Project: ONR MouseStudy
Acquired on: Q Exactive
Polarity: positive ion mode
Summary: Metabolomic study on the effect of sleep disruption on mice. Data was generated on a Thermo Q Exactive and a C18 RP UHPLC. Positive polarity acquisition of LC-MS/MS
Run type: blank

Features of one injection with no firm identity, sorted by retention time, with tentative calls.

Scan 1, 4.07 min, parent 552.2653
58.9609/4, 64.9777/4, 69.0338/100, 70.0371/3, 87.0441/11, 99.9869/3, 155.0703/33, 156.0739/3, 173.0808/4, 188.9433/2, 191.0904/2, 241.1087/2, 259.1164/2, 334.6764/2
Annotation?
Likely CC(O)CC(=O)OC(C)CC(=O)OC(C)CC(=O)OC(C)CC(=O)OC(C)CC(=O)OC(C)CC(=O)O (C24H38O13, [M+NH4]+). Class: Carboxylic acids and derivatives. Confidence 0.78.
Peaks:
  69.0338 C4H5O+
  87.0441 C4H7O2+
  155.0703 C8H11O3+
  173.0808 C8H13O4+
Structure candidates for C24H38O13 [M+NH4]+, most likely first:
  CC(O)CC(=O)OC(C)CC(=O)OC(C)CC(=O)OC(C)CC(=O)OC(C)CC(=O)OC(C)CC(=O)O, p=0.78
  something else, p=0.22

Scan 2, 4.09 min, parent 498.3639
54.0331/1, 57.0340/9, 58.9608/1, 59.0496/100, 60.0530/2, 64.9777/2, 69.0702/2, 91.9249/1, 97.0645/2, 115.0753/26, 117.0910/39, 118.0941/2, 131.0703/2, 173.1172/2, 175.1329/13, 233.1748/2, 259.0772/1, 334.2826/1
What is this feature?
Ion C24H52NO9+, likely [M+NH4]+ of C24H48O9; structure open. Class: Organooxygen compounds. Confidence 0.88.
Peaks:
  57.0340 C3H5O+
  59.0496 C3H7O+
  115.0753 C6H11O2+
  117.0910 C6H13O2+
  175.1329 C9H19O3+

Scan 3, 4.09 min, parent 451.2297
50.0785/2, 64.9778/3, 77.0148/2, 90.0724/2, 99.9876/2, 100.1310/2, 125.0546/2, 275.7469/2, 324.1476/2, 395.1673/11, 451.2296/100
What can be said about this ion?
Ion formula probably C22H36NaO8+.

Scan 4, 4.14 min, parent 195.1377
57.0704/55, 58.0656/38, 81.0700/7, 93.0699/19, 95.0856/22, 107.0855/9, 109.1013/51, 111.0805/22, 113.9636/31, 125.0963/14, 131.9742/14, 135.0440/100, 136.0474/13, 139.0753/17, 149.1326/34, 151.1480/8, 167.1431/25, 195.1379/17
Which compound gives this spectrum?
The ion is C12H19O2+. Confidence 0.99.
Peaks:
  57.0704 C4H9+
  81.0700 C6H9+
  93.0699 C7H9+
  95.0856 C7H11+
  107.0855 C8H11+ (C4H8O2 lost)
  109.1013 C8H13+ (C4H6O2 lost)
  111.0805 C7H11O+ (C5H8O lost)
  125.0963 C8H13O+ (C4H6O lost)
  139.0753 C8H11O2+ (C4H8 lost)
  149.1326 C11H17+ (CH2O2 lost)
  151.1480 C11H19+ (CO2 lost)
  167.1431 C11H19O+ (CO lost)
  195.1379 C12H19O2+ precursor

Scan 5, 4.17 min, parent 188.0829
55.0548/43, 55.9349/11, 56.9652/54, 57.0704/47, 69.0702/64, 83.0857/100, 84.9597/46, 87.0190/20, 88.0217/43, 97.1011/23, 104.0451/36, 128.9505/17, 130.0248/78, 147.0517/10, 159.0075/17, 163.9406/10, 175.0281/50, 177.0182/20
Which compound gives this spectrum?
By mass alone: 97.1011 C7H13+, 83.0857 C6H11+, 69.0702 C5H9+, 57.0704 C4H9+, 55.0548 C4H7+.

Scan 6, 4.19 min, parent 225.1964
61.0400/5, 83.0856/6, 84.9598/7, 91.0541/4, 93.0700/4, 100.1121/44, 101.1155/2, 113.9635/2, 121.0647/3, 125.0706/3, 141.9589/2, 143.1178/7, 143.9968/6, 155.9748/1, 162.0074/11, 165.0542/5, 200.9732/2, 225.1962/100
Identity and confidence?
Likely Dicyclohexylurea, O=C(NC1CCCCC1)NC1CCCCC1 (C13H24N2O, [M+H]+). Class: Organic carbonic acids and derivatives. Confidence 0.87.
Peaks:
  83.0856 C6H11+
  91.0541 C7H7+
  93.0700 C7H9+
  100.1121 C6H14N+
  121.0647 C8H9O+
  125.0706 C6H9N2O+
  143.1178 C7H15N2O+ (C6H10 lost)
  225.1962 C13H25N2O+ precursor
Structure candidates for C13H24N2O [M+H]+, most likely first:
  Dicyclohexylurea, O=C(NC1CCCCC1)NC1CCCCC1, p=0.87
  something else, p=0.13

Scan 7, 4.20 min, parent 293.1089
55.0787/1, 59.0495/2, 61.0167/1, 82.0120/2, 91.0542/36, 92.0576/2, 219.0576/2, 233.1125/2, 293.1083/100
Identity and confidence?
Likely Benzyldiphenylphosphine oxide, O=P(Cc1ccccc1)(c1ccccc1)c1ccccc1 (C19H17OP, [M+H]+).

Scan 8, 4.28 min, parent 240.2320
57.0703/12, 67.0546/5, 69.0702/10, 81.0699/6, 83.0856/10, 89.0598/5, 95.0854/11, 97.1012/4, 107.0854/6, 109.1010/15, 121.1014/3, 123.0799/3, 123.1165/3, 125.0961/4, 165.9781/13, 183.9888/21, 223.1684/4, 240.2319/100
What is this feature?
Ion formula probably C15H30NO+. Confidence 0.72.
Peaks:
  57.0703 C4H9+
  67.0546 C5H7+
  69.0702 C5H9+
  81.0699 C6H9+
  83.0856 C6H11+
  95.0854 C7H11+
  97.1012 C7H13+
  107.0854 C8H11+
  109.1010 C8H13+
  121.1014 C9H13+
  123.0799 C8H11O+
  123.1165 C9H15+
  125.0961 C8H13O+
  240.2319 C15H30NO+ precursor

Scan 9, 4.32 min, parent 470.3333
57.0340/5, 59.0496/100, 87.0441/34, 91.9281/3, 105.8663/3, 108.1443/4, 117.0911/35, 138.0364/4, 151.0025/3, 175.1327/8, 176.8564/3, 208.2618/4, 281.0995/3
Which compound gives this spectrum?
Ion formula probably C22H48NO9+. Confidence 0.72.
Peaks:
  57.0340 C3H5O+
  59.0496 C3H7O+
  87.0441 C4H7O2+
  117.0911 C6H13O2+
  175.1327 C9H19O3+

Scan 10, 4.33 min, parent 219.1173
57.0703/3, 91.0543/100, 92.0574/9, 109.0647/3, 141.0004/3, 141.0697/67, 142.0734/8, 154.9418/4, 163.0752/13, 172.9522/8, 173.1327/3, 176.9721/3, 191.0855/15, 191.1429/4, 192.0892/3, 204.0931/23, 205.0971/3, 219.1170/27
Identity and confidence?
Ion formula probably C17H15+. This spectrum alone may not be enough to confirm it. Confidence 0.64.
Peaks:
  91.0543 C7H7+
  141.0697 C11H9+ (C6H6 lost)
  191.0855 C15H11+ (C2H4 lost)
  204.0931 C16H12+•
  219.1170 C17H15+ precursor

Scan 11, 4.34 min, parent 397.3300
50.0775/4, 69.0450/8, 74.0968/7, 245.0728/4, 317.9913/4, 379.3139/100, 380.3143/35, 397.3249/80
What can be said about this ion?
By mass alone: 74.0968 C4H12N+, 69.0450 C3H5N2+.

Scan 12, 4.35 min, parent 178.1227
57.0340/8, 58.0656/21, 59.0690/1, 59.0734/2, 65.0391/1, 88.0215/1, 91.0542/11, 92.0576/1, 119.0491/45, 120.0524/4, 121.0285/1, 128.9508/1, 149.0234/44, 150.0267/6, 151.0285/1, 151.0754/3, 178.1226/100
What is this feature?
Ion C11H16NO+, likely [M]+ of C11H16NO; structure open. Confidence 0.89.
Peaks:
  57.0340 C3H5O+
  58.0656 C3H8N+
  91.0542 C7H7+ (C4H9NO lost)
  119.0491 C8H7O+ (C3H9N lost)
  178.1226 C11H16NO+ precursor
Structure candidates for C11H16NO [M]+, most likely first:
  (2-formylphenyl)methyl-trimethylazanium, C[N+](C)(C)Cc1ccccc1C=O, p=0.30
  (3-formylphenyl)methyl-trimethylazanium, C[N+](C)(C)Cc1cccc(C=O)c1, p=0.25
  trimethyl(phenacyl)azanium, C[N+](C)(C)CC(=O)c1ccccc1, p=0.09
  something else, p=0.36

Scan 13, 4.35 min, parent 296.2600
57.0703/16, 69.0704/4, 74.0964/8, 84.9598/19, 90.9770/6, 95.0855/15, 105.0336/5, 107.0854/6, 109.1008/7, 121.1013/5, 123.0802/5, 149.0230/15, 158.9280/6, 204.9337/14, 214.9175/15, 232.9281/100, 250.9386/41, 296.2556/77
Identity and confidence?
Likely inorganic or metal-containing ion. Confidence 0.80.

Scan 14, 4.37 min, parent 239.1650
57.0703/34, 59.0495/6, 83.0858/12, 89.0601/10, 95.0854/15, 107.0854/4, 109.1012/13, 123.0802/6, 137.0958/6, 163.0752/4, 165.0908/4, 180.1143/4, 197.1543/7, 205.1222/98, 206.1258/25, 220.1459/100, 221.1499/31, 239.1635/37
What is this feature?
Ion formula probably C14H23O3+. Confidence 0.87.
Peaks:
  57.0703 C4H9+
  59.0495 C3H7O+
  83.0858 C6H11+
  95.0854 C7H11+
  107.0854 C8H11+
  109.1012 C8H13+
  123.0802 C8H11O+
  137.0958 C9H13O+
  165.0908 C10H13O2+ (C4H10O lost)
  197.1543 C12H21O2+ (C2H2O lost)
  205.1222 C13H17O2+ (CH6O lost)
  220.1459 C14H20O2+•
  239.1635 C14H23O3+ precursor

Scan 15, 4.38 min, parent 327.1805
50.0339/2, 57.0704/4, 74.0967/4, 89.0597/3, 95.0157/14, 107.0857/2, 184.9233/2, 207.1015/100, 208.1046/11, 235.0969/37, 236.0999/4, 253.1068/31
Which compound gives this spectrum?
Ion C17H27O6+, likely [M+H]+ of C17H26O6; structure open. Confidence 0.84.
Peaks:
  207.1015 C12H15O3+
  253.1068 C13H17O5+ (C4H10O lost)

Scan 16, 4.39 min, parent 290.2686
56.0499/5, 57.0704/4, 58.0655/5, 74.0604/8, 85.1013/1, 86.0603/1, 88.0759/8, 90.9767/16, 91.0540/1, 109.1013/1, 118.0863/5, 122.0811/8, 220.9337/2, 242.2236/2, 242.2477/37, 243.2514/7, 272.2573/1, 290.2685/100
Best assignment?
Ion C16H36NO3+, likely [M+H]+ of C16H35NO3; structure open. Class: Organonitrogen compounds. Confidence 0.89.
Peaks:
  56.0499 C3H6N+
  57.0704 C4H9+
  58.0655 C3H8N+
  74.0604 C3H8NO+
  88.0759 C4H10NO+
  118.0863 C5H12NO2+
  122.0811 C4H12NO3+
  242.2477 C15H32NO+ (CH4O2 lost)
  290.2685 C16H36NO3+ precursor
Structure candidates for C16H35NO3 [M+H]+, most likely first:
  N,N-bis(2-hydroxyethyl)dodecan-1-amine oxide, CCCCCCCCCCCC[N+]([O-])(CCO)CCO, p=0.49
  something else, p=0.51

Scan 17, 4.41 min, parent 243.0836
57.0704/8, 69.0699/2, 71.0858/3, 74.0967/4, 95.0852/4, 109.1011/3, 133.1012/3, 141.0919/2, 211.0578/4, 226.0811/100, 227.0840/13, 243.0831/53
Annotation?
By mass alone: 57.0704 C4H9+. Ranked ion formulas (unconfirmed): C15H15OS+ 0.84; C9H16NaO6+ 0.08.

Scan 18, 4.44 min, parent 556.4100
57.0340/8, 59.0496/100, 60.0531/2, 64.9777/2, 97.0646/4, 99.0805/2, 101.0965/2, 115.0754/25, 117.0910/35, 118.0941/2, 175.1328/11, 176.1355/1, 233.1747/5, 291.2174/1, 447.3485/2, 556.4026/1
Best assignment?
By mass alone: 59.0496 C3H7O+, 57.0340 C3H5O+. Ranked ion formulas (unconfirmed): C33H54N3O4+ 0.23.

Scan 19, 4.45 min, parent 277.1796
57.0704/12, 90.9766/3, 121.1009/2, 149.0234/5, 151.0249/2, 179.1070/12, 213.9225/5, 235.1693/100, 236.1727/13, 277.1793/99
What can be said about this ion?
Tentatively (2,6-ditert-butyl-4-formylphenyl) acetate, CC(=O)Oc1c(C(C)(C)C)cc(C=O)cc1C(C)(C)C or a related isomer (C17H24O3, [M+H]+). Confidence 0.50.
Peaks:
  57.0704 C4H9+
  149.0234 C8H5O3+
  179.1070 C11H15O2+ (C6H10O lost)
  235.1693 C15H23O2+ (C2H2O lost)
  277.1793 C17H25O3+ precursor
Structure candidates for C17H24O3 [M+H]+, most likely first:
  (2,6-ditert-butyl-4-formylphenyl) acetate, CC(=O)Oc1c(C(C)(C)C)cc(C=O)cc1C(C)(C)C, p=0.38
  (2,4-ditert-butyl-6-formylphenyl) acetate, CC(=O)Oc1c(C=O)cc(C(C)(C)C)cc1C(C)(C)C, p=0.05
  (3,6-ditert-butyl-2-formylphenyl) acetate, CC(=O)Oc1c(C(C)(C)C)ccc(C(C)(C)C)c1C=O, p=0.03
  CC(=O)OC=C1C=C(C(C)(C)C)C(=O)C(C(C)(C)C)=C1, p=0.03
  something else, p=0.51

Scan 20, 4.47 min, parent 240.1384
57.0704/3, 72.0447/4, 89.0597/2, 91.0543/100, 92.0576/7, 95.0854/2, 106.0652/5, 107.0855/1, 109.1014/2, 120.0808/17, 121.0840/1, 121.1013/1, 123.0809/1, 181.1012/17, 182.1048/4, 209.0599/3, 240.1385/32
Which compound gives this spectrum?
Tentatively N,N-dibenzylacetamide, CC(=O)N(Cc1ccccc1)Cc1ccccc1 (C16H17NO, [M+H]+). Class: Benzene and substituted derivatives. Confidence 0.58.
Peaks:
  91.0543 C7H7+
  106.0652 C7H8N+
  120.0808 C8H10N+
  181.1012 C14H13+ (C2H5NO lost)
  240.1385 C16H18NO+ precursor
Structure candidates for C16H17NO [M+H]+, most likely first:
  N,N-dibenzylacetamide, CC(=O)N(Cc1ccccc1)Cc1ccccc1, p=0.58
  something else, p=0.42

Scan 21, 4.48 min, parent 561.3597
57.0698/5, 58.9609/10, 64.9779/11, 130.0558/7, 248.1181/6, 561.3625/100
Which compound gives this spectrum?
Ion formula probably C27H54NaO10+. Another ion of the same compound would help confirm this.

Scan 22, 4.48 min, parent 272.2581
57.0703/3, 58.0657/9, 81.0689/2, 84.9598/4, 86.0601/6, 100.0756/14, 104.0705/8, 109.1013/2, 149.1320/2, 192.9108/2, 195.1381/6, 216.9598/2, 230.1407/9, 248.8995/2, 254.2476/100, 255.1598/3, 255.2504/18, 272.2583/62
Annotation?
Ion C16H34NO2+, likely [M+H]+ of C16H33NO2; structure open. Confidence 0.78.
Peaks:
  58.0657 C3H8N+
  86.0601 C4H8NO+
  100.0756 C5H10NO+
  104.0705 C4H10NO2+
  254.2476 C16H32NO+ (H2O lost)
  272.2583 C16H34NO2+ precursor
Structure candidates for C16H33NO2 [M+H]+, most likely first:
  CCCCCCCCCCCCN1CCOC(O)C1 (in silico), p=0.11
  something else, p=0.89

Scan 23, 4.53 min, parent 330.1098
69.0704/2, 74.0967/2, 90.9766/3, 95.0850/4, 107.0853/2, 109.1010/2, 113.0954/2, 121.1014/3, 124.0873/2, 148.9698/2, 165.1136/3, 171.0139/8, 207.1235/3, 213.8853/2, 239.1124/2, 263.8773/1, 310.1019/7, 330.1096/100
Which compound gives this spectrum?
By mass alone: 121.1014 C9H13+, 109.1010 C8H13+, 107.0853 C8H11+, 95.0850 C7H11+, 74.0967 C4H12N+, 69.0704 C5H9+.

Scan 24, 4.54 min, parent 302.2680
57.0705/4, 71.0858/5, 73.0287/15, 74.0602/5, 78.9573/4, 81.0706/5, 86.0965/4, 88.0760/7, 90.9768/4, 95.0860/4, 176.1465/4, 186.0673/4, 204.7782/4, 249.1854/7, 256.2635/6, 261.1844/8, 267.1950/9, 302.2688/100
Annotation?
Ion formula probably C17H36NO3+. Confidence 0.79.
Peaks:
  57.0705 C4H9+
  71.0858 C5H11+
  73.0287 C3H5O2+
  74.0602 C3H8NO+
  81.0706 C6H9+
  86.0965 C5H12N+
  88.0760 C4H10NO+
  95.0860 C7H11+
  256.2635 C16H34NO+ (CH2O2 lost)
  302.2688 C17H36NO3+ precursor
Structure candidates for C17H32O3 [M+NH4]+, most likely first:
  2-tetradecyloxirane-2-carboxylic acid, CCCCCCCCCCCCCCC1(C(=O)O)CO1, p=0.11
  something else, p=0.89

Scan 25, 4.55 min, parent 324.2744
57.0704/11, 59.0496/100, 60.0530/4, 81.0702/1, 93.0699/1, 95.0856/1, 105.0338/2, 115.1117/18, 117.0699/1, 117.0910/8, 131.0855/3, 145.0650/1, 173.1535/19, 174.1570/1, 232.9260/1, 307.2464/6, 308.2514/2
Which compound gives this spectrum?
Ion C16H38NO5+, likely [M+NH4]+ of C16H34O5; structure open. Class: Organooxygen compounds. Confidence 0.98.
Peaks:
  57.0704 C4H9+
  59.0496 C3H7O+
  115.1117 C7H15O+
  117.0910 C6H13O2+
  173.1535 C10H21O2+
  307.2464 C16H35O5+ (NH3 lost)
Structure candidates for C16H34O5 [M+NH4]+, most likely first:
  CCCCOCC(C)OCC(C)OCC(C)OCC(C)O, p=0.30
  3-[3-[3-(3-butoxypropoxy)propoxy]propoxy]propan-1-ol, CCCCOCCCOCCCOCCCOCCCO, p=0.21
  2-[2-[2-(2-butoxypropoxy)propoxy]propoxy]propan-1-ol, CCCCOC(C)COC(C)COC(C)COC(C)CO, p=0.07
  something else, p=0.42
